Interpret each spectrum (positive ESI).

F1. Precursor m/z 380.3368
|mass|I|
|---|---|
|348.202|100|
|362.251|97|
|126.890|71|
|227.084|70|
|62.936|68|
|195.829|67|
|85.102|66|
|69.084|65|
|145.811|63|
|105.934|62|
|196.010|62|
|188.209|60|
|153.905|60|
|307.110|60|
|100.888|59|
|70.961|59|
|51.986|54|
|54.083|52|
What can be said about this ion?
Tentative composition C20H46NO5+. Another ion of the same compound would help confirm this. Observed at 613 s.

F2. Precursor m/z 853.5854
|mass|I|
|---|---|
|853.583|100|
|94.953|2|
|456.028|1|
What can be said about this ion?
Tentative composition C42H86NaO15+. Another ion of the same compound would help confirm this. Observed at 574 s.

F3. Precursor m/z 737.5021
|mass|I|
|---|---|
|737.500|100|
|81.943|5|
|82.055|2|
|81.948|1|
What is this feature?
The ion is C36H74NaO13+. Another ion of the same compound would help confirm this. Observed at 543 s.

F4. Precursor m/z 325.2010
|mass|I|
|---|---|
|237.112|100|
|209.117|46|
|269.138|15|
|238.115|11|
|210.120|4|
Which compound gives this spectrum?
Likely formula C18H28O5 ([M+H]+, ion C18H29O5+). Observed at 544 s.
Assigned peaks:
- 209.117 = C12H17O3+
- 237.112 = C13H17O4+
- 269.138 = C14H21O5+

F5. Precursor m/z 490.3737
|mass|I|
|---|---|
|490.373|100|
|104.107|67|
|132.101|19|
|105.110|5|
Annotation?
Likely LDGCC 16:0, CCCCCCCCCCCCCCCC(=O)OCC(O)COC(OCC[N+](C)(C)C)C(=O)[O-] or a close isomer (C26H51NO7, [M+H]+). Observed at 553 s.
Assigned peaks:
- 104.107 = C5H14NO+
- 132.101 = C6H14NO2+
- 490.373 = C26H52NO7+ precursor
Ranked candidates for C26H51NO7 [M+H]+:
- 84% LDGCC 16:0, CCCCCCCCCCCCCCCC(=O)OCC(O)COC(OCC[N+](C)(C)C)C(=O)[O-]
- 16% not listed

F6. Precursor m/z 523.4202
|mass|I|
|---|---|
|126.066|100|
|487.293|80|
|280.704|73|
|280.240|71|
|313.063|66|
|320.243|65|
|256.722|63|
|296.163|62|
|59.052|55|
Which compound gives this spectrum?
Tentative composition C28H59O8+. A better scan would help confirm this. Observed at 632 s.

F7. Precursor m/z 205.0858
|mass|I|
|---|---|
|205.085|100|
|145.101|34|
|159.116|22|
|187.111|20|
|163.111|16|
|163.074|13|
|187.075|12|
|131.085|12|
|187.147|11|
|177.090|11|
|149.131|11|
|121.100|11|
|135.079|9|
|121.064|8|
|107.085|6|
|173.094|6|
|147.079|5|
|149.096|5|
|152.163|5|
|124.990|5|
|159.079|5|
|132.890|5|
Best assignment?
The ion is C12H13O3+. Possibly formed in the source. Observed at 583 s.

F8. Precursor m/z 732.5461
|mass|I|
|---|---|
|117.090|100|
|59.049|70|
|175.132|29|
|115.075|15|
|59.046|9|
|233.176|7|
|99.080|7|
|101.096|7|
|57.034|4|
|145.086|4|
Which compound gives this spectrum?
[M+NH4]+ of C36H74O13, probably PPG (12), CC(O)COC(C)COC(C)COC(C)COC(C)COC(C)COC(C)COC(C)COC(C)COC(C)COC(C)COC(C)CO. Likely class: Organooxygen compounds. Observed at 542 s.
Assigned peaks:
- 57.034 = C3H5O+
- 59.049 = C3H7O+
- 99.080 = C6H11O+
- 101.096 = C6H13O+
- 115.075 = C6H11O2+
- 117.090 = C6H13O2+
- 145.086 = C7H13O3+
- 175.132 = C9H19O3+
Ranked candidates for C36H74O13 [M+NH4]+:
- 88% PPG (12), CC(O)COC(C)COC(C)COC(C)COC(C)COC(C)COC(C)COC(C)COC(C)COC(C)COC(C)COC(C)CO
- 12% not listed

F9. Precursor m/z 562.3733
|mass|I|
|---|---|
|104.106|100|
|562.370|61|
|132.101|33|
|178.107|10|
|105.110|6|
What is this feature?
Tentatively LDGCC 22:6, CCC=CCC=CCC=CCC=CCC=CCC=CCCC(=O)OCC(O)COC(OCC[N+](C)(C)C)C(=O)[O-] or a related isomer (C32H51NO7, [M+H]+). Observed at 534 s.
Assigned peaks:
- 104.106 = C5H14NO+
- 132.101 = C6H14NO2+
- 178.107 = C7H16NO4+
- 562.370 = C32H52NO7+ precursor
Ranked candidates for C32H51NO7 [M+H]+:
- 66% LDGCC 22:6, CCC=CCC=CCC=CCC=CCC=CCC=CCCC(=O)OCC(O)COC(OCC[N+](C)(C)C)C(=O)[O-]
- 3% CCC=CCC=CCC=CCC=CCC=CCC=CCCC(=O)OC(CO)COC(OCC[N+](C)(C)C)C(=O)[O-] (in silico)
- 31% not listed

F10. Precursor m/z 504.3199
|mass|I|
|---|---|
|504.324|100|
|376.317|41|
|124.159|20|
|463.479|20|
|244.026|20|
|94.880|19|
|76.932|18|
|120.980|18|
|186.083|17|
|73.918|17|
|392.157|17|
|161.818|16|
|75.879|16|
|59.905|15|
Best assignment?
Reads as siloxane background ion. A better scan would help confirm this. Observed at 637 s.

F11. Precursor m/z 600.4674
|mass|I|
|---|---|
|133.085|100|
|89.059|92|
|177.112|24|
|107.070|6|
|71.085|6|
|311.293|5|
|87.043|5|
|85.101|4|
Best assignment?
Likely Polidocanol, CCCCCCCCCCCCOCCOCCOCCOCCOCCOCCOCCOCCOCCO or a close isomer (C30H62O10, [M+NH4]+). Likely class: Organooxygen compounds. Observed at 601 s.
Assigned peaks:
- 71.085 = C5H11+
- 85.101 = C6H13+
- 87.043 = C4H7O2+
- 89.059 = C4H9O2+
- 107.070 = C4H11O3+
- 133.085 = C6H13O3+
- 177.112 = C8H17O4+
- 311.293 = C20H39O2+
Ranked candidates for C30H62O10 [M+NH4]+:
- 85% Polidocanol, CCCCCCCCCCCCOCCOCCOCCOCCOCCOCCOCCOCCOCCO
- 15% not listed

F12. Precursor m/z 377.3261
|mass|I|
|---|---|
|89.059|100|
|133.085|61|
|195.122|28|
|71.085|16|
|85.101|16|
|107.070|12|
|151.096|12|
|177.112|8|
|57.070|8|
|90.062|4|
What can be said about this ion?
Tentatively 2-[2-[2-(2-tridecoxyethoxy)ethoxy]ethoxy]ethanol, CCCCCCCCCCCCCOCCOCCOCCOCCO or a related isomer (C21H44O5, [M+H]+). Likely class: Organooxygen compounds. Observed at 628 s.
Assigned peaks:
- 57.070 = C4H9+
- 71.085 = C5H11+
- 85.101 = C6H13+
- 107.070 = C4H11O3+
- 151.096 = C6H15O4+
- 195.122 = C8H19O5+
Ranked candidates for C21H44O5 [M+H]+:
- 58% 2-[2-[2-(2-tridecoxyethoxy)ethoxy]ethoxy]ethanol, CCCCCCCCCCCCCOCCOCCOCCOCCO
- 42% not listed

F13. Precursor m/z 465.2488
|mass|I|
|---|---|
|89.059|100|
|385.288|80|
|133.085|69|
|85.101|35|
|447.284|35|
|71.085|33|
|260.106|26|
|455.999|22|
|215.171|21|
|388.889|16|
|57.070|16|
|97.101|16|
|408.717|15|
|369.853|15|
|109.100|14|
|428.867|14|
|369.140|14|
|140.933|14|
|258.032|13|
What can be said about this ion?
Small ions: 133.085 C6H13O3+, 97.101 C7H13+, 89.059 C4H9O2+, 85.101 C6H13+, 71.085 C5H11+, 57.070 C4H9+. Commonly read as 133.085 (polyethylene glycol unit), 89.059 (polyethylene glycol unit), though other structures fit. Observed at 613 s.

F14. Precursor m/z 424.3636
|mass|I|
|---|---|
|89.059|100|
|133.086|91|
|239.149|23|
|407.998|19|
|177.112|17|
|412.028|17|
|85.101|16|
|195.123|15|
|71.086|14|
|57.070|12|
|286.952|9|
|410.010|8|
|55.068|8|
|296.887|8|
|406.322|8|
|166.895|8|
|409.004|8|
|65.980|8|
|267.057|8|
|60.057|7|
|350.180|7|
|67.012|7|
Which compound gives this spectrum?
Likely Laureth-5, CCCCCCCCCCCCOCCOCCOCCOCCOCCO or a close isomer (C22H46O6, [M+NH4]+). Likely class: Organooxygen compounds. Observed at 636 s.
Assigned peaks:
- 57.070 = C4H9+
- 71.086 = C5H11+
- 85.101 = C6H13+
- 195.123 = C8H19O5+
Ranked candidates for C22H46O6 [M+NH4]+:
- 43% Laureth-5, CCCCCCCCCCCCOCCOCCOCCOCCOCCO
- 4% CCCCCCCC(CCCC)OCCOCCOCCOCCOCCO
- 3% CCCCCCCCCCC(C)OCCOCCOCCOCCOCCO
- 3% CCCCCCCCCC(C)COCCOCCOCCOCCOCCO
- 47% not listed

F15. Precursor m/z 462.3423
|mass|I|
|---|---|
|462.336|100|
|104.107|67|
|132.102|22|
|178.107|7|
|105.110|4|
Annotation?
Tentatively LDGCC 14:0, CCCCCCCCCCCCCC(=O)OCC(O)COC(OCC[N+](C)(C)C)C(=O)[O-] or a related isomer (C24H47NO7, [M+H]+). Observed at 515 s.
Assigned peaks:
- 104.107 = C5H14NO+
- 132.102 = C6H14NO2+
- 178.107 = C7H16NO4+
- 462.336 = C24H48NO7+ precursor
Ranked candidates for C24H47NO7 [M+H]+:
- 63% LDGCC 14:0, CCCCCCCCCCCCCC(=O)OCC(O)COC(OCC[N+](C)(C)C)C(=O)[O-]
- 37% not listed

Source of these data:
Source given for the study: environmental samples
MS platform: LTQ Orbitrap Elite
Study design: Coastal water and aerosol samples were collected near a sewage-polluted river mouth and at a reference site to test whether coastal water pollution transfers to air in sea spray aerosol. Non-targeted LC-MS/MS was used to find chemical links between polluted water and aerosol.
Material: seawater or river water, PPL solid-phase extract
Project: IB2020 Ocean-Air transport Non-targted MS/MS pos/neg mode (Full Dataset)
